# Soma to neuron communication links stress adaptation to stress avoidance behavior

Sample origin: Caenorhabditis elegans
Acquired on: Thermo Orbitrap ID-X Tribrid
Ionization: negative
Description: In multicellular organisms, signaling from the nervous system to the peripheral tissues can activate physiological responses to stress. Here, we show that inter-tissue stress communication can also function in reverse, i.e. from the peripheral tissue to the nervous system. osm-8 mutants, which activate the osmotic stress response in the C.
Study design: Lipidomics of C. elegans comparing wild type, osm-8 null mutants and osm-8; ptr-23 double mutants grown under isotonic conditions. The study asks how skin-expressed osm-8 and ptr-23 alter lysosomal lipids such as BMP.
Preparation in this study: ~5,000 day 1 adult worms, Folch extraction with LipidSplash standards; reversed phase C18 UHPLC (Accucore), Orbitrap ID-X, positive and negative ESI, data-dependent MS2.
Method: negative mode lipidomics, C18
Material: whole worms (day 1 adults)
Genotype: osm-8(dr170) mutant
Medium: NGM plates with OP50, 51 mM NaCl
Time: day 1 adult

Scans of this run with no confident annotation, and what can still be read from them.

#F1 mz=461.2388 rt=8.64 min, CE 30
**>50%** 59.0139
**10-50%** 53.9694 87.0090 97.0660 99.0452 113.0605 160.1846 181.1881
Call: Ion formula probably C22H37O10-. (p = 0.81) The spectrum may be mixed.
Peak formulas, by exact mass: 59.0139 C2H3O2- | 87.0090 C3H3O3- | 97.0660 C6H9O- | 99.0452 C5H7O2- | 113.0605 C6H9O2-

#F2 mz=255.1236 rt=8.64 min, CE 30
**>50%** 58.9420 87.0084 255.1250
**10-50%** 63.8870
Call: The ion is C13H19O5-. This scan alone may not settle the call. The spectrum may be mixed.

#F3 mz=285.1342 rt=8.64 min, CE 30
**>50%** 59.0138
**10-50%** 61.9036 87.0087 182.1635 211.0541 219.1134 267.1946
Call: The ion is C14H21O6-. This scan alone may not settle the call. (p = 0.91) The spectrum may be mixed.
Peak formulas, by exact mass: 59.0138 C2H3O2- | 87.0087 C3H3O3-

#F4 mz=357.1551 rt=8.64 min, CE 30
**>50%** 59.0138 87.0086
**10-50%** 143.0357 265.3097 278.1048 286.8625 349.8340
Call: Ion formula probably C17H25O8-. (p = 0.65) The spectrum may be mixed.
Peak formulas, by exact mass: 59.0138 C2H3O2- | 87.0086 C3H3O3- | 143.0357 C6H7O4-

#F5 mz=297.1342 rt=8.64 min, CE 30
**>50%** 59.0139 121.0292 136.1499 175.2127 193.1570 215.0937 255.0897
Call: Ion formula probably C15H21O6-. This scan alone may not settle the call. The spectrum may be mixed.

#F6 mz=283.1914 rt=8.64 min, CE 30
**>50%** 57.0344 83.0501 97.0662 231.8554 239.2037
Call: Ion formula probably C16H27O4-. (p = 0.89) The spectrum may be mixed.
Peak formulas, by exact mass: 57.0344 C3H5O- | 83.0501 C5H7O- | 97.0662 C6H9O-

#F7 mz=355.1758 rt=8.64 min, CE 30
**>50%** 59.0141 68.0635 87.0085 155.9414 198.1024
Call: Ion formula probably C18H27O7-. (p = 0.53) The spectrum may be mixed.
Peak formulas, by exact mass: 59.0141 C2H3O2- | 87.0085 C3H3O3-

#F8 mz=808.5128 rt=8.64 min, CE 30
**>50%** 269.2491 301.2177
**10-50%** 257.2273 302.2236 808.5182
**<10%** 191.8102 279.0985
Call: Probably PE 38:6, C43H74NO8P, as [M+HCOO]-. (p = 0.73).
Peak formulas, by exact mass: 257.2273 C19H29- | 269.2491 C17H33O2- | 301.2177 C20H29O2- | 808.5182 C44H75NO10P- (precursor)

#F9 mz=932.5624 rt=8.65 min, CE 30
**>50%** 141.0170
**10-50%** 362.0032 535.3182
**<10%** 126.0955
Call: Ion formula probably C49H84NNaO12P-. Another ion of the same compound would help confirm this. (p = 0.70).
Peak formulas, by exact mass: 141.0170 C4H6NaO4-

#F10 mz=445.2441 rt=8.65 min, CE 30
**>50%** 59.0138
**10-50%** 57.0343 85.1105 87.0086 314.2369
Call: Ion formula probably C22H37O9-. (p = 0.58) The spectrum may be mixed.
Peak formulas, by exact mass: 57.0343 C3H5O- | 59.0138 C2H3O2- | 87.0086 C3H3O3-

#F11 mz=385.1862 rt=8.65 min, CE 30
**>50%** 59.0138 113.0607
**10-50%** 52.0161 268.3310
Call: Ion formula probably C19H29O8-. (p = 0.83) The spectrum may be mixed.
Peak formulas, by exact mass: 59.0138 C2H3O2- | 113.0607 C6H9O2-

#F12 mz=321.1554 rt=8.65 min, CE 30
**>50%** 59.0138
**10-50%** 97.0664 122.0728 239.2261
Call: Ion formula probably C14H25O8-. (p = 0.62).
Peak formulas, by exact mass: 59.0138 C2H3O2- | 97.0664 C6H9O- | 122.0728 C8H10O-•

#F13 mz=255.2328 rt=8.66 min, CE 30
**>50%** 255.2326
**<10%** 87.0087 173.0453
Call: Ion formula probably C16H31O2-. This scan alone may not settle the call.

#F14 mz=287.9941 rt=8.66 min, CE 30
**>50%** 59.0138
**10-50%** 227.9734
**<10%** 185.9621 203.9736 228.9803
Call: Tentative formulas, best first: C8H8N3O5P2- (81% of fragment height); C6H11NO8PS- (81% of fragment height). If right, neutral C8H9N3O5P2, [M-H]-. Under C8H8N3O5P2-: main product ions: 227.9734 C6H4N3O3P2-, 203.9736 C4H4N3O3P2-, 59.0138 C2H3O2-. Mass differences fit C2H4O2 to 227.9734.

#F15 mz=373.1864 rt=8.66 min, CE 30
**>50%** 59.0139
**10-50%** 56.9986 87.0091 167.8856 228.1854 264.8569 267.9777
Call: Ion formula probably C18H29O8-. (p = 0.82).
Peak formulas, by exact mass: 56.9986 C2HO2- | 59.0139 C2H3O2- | 87.0091 C3H3O3-

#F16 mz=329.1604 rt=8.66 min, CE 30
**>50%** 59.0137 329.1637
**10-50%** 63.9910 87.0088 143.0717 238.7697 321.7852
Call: Tentative formulas, best first: C16H25O7- (59% of fragment height). Under C16H25O7-: peaks explained: 143.0717 C7H11O3-, 87.0088 C3H3O3-, 59.0137 C2H3O2-.

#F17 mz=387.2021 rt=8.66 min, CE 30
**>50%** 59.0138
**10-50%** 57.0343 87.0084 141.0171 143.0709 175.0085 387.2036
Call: Ion formula probably C19H31O8-. (p = 0.57) The spectrum may be mixed.
Peak formulas, by exact mass: 57.0343 C3H5O- | 59.0138 C2H3O2- | 87.0084 C3H3O3- | 143.0709 C7H11O3- | 387.2036 C19H31O8- (precursor)

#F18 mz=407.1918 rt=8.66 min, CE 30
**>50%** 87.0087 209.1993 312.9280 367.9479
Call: The ion is C18H31O10-. Some main peaks are unassigned, so the spectrum may be mixed.

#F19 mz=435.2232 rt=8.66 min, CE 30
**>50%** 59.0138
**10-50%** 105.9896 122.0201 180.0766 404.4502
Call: Ion formula probably C20H35O10-. This scan alone may not settle the call.

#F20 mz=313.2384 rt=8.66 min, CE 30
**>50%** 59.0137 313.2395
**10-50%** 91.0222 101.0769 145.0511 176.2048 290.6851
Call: Ion formula probably C18H33O4-. May be an in-source fragment. (p = 0.59) The spectrum may be mixed.
Peak formulas, by exact mass: 59.0137 C2H3O2- | 145.0511 C6H9O4- | 313.2395 C18H33O4- (precursor)

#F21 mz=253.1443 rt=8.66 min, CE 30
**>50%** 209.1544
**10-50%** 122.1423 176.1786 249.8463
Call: C14H21O4-; most likely C14H22O4 as [M-H]-. No structure assigned. (p = 0.84) The spectrum may be mixed.
Peak formulas, by exact mass: 209.1544 C13H21O2- (CO2 lost)
Possible structures for C14H22O4 [M-H]- (probability): C=C1C(=O)OC(CCCCCCCC)C1C(=O)O 26% | not listed 74%

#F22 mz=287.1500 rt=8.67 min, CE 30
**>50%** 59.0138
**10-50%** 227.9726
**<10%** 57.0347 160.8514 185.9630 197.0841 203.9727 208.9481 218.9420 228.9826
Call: Ion formula probably C14H23O6-. (p = 0.57) The spectrum may be mixed.
Peak formulas, by exact mass: 57.0347 C3H5O- | 59.0138 C2H3O2-

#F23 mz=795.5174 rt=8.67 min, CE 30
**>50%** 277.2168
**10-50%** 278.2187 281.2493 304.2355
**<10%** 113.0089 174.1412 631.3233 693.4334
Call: Ion formula probably C44H76O10P-. (p = 0.65).
Peak formulas, by exact mass: 113.0089 CH5O6- | 277.2168 C18H29O2- | 281.2493 C18H33O2-

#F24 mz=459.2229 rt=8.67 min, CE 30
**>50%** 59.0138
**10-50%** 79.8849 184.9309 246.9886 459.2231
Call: Ion formula probably C22H35O10-. This scan alone may not settle the call. (p = 0.90) The spectrum may be mixed.
Peak formulas, by exact mass: 59.0138 C2H3O2- | 459.2231 C22H35O10- (precursor)

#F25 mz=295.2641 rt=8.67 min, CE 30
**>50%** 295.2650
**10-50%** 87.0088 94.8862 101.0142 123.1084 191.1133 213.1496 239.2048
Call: Ion formula probably C19H35O2-. Another ion of the same compound would help confirm this. The spectrum may be mixed.

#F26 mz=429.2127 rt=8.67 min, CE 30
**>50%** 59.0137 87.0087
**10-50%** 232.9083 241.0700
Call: Ion formula probably C21H33O9-. This scan alone may not settle the call. (p = 0.83) The spectrum may be mixed.
Peak formulas, by exact mass: 59.0137 C2H3O2- | 87.0087 C3H3O3-

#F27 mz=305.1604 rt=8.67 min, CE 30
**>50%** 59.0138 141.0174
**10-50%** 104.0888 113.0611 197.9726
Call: Ion formula probably C14H25O7-. (p = 0.54) The spectrum may be mixed.
Peak formulas, by exact mass: 59.0138 C2H3O2- | 113.0611 C6H9O2-

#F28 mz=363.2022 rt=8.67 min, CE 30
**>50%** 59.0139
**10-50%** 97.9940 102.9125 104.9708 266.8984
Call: The ion is C17H31O8-. This scan alone may not settle the call. Some main peaks are unassigned, so the spectrum may be mixed.

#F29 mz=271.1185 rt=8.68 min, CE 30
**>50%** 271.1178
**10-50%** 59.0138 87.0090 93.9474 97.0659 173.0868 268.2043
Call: The ion is C13H19O6-. This scan alone may not settle the call. (p = 0.97).
Peak formulas, by exact mass: 59.0138 C2H3O2- | 87.0090 C3H3O3- | 97.0659 C6H9O- | 271.1178 C13H19O6- (precursor)
Possible structures for C13H20O6 [M-H]- (probability): Asperitaconic acid B, C=C(C(=O)O)C(CCCCCCOC(C)=O)C(=O)O 16% | Cylindrolactone A, CC1CCC(=O)CC(CC(O)C(=O)O)CCC(=O)O1 9% | not listed 75%
